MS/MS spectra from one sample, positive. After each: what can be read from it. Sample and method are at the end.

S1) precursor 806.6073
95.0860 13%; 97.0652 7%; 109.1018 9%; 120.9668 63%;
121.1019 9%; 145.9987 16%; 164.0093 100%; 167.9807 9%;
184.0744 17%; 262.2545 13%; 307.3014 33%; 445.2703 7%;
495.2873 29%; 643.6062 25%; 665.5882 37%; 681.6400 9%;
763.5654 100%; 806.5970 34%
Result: Ion formula probably C45H86NNaO7P+. Likely class: Glycerophospholipids. Estimated probability 0.65. tR 1459 s.
Peaks: 95.0860 C7H11+; 97.0652 C6H9O+; 109.1018 C8H13+; 121.1019 C9H13+; 145.9987 C2H6NNaO3P+; 164.0093 C2H8NNaO4P+; 262.2545 C18H32N+; 307.3014 C21H39O+; 445.2703 C21H43NaO6P+; 495.2873 C25H45NaO6P+; 643.6062 C43H79O3+; 763.5654 C43H81NaO7P+

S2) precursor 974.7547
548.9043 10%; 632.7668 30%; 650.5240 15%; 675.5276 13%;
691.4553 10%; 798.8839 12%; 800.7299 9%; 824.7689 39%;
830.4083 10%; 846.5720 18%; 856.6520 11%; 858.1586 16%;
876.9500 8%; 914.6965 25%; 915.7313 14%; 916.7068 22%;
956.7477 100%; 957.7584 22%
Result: Ion formula probably C54H104NO13+. tR 1449 s.

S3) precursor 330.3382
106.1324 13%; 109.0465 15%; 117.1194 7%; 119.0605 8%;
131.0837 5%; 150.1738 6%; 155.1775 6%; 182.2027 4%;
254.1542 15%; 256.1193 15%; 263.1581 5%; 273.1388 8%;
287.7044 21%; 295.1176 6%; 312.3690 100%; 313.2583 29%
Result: Ion formula probably C20H44NO2+. Much of the strong signal is not assigned to this ion. tR 1456 s.

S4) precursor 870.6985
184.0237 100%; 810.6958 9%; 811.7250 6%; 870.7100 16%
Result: Ion formula probably C50H97NO8P+. This scan alone may not settle the call. tR 1468 s.

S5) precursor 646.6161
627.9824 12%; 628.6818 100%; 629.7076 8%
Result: Composition C42H80NO3+; not identified further. This scan alone may not settle the call. Much of the strong signal is not assigned to this ion. tR 1432 s.

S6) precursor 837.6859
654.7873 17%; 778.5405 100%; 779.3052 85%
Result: Ion formula probably C47H95N2NaO6P+. This scan alone may not settle the call. Much of the strong signal is not assigned to this ion. tR 1464 s.

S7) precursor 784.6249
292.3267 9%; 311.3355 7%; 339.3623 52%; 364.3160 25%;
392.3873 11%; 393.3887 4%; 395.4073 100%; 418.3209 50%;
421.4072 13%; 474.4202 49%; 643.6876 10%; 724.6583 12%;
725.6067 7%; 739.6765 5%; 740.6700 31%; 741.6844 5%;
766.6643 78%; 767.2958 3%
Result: Ion formula probably C45H87NO7P+. Much of the strong signal is not assigned to this ion. tR 1446 s.

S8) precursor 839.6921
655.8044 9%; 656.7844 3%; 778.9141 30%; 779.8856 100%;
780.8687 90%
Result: Ion formula probably C47H95N2NaO6P+. What was isolated is the M+2 isotope of that ion. tR 1468 s.

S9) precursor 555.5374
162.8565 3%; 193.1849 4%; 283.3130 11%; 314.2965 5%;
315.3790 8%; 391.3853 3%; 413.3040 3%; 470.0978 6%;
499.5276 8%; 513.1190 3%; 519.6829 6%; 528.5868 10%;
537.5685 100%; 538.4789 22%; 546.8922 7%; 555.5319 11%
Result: Ion formula probably C35H71O4+. This ion alone may not settle the call. Much of the strong signal is not assigned to this ion. tR 1465 s.

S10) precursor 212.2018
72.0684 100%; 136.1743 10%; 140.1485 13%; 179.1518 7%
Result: Ion formula probably C13H26NO+. Much of the strong signal is not assigned to this ion. tR 1444 s.

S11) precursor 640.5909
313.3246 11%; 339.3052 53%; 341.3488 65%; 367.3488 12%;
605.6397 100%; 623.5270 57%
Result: Ion formula probably C39H78NO5+. Much of the strong signal is not assigned to this ion. tR 1466 s.

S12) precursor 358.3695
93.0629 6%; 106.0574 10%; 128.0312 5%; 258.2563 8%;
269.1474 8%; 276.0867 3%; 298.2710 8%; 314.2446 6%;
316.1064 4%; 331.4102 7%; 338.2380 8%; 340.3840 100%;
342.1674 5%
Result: Ion formula probably C22H48NO2+. Much of the strong signal is not assigned to this ion. tR 1458 s.

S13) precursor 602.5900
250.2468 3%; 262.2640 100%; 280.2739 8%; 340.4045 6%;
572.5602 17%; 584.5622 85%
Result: Ion formula probably C40H76NO2+. This scan alone may not settle the call. Much of the strong signal is not assigned to this ion. tR 1434 s.

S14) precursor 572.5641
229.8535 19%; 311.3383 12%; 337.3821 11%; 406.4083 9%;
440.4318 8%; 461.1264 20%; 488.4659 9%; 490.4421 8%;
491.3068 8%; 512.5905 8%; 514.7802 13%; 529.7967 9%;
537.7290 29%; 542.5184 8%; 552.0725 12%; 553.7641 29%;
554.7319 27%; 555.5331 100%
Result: Ion formula probably C35H74NO4+. tR 1471 s.

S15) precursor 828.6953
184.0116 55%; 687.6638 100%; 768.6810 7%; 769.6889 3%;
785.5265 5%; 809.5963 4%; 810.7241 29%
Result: Ion formula probably C48H94NO9+. This scan alone may not settle the call. tR 1461 s.

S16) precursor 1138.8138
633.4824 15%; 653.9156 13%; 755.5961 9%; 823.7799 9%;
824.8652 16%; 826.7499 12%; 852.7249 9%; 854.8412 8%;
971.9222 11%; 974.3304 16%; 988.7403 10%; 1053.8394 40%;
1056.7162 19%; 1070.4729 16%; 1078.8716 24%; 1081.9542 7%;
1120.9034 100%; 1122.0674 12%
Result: Ion formula probably C60H114NO18+. What was isolated is the M+2 isotope of that ion. tR 1437 s.

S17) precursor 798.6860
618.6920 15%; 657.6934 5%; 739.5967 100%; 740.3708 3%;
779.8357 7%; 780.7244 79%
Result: Ion formula probably C47H92NO8+. This scan alone may not settle the call. tR 1452 s.

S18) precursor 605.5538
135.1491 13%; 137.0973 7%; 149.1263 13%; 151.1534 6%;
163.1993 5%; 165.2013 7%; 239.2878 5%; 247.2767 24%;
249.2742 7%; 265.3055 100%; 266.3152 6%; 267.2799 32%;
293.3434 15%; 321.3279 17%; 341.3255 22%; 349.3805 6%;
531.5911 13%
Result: Ion formula probably C39H73O4+. This scan alone may not settle the call. Much of the strong signal is not assigned to this ion. tR 1466 s.

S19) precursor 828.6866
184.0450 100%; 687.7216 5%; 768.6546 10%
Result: Ion formula probably C48H95NO7P+. This scan alone may not settle the call. Estimated probability 0.72. tR 1445 s.

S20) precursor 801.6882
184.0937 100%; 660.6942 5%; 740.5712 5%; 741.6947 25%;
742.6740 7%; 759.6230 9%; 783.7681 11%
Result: Ion formula probably C46H94N2O6P+. This scan alone may not settle the call. tR 1444 s.

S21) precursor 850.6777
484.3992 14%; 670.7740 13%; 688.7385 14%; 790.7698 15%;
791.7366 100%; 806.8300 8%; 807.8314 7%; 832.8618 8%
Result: Ion formula probably C48H93NNaO9+. This ion alone may not settle the call. tR 1461 s.

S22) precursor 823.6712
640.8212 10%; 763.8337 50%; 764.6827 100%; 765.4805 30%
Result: Composition C46H93N2NaO6P+; not identified further. This scan alone may not settle the call. tR 1438 s.

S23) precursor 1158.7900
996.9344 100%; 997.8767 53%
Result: Ion formula probably C60H113NNaO18+. This ion alone may not settle the call. tR 1433 s.

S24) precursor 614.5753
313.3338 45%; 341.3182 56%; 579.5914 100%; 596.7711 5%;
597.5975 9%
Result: Ion formula probably C37H76NO5+. This scan alone may not settle the call. Much of the strong signal is not assigned to this ion. tR 1462 s.

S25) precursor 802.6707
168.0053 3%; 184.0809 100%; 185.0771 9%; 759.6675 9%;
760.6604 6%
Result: Composition C46H93NO7P+; not identified further. This scan alone may not settle the call. tR 1447 s.

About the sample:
Species: Homo sapiens
MS platform: LTQ Orbitrap Velos
Run details: strain: HEK293T; treatment: viral protein NSP11 plasmid; time: 48 h; material: cells
Study: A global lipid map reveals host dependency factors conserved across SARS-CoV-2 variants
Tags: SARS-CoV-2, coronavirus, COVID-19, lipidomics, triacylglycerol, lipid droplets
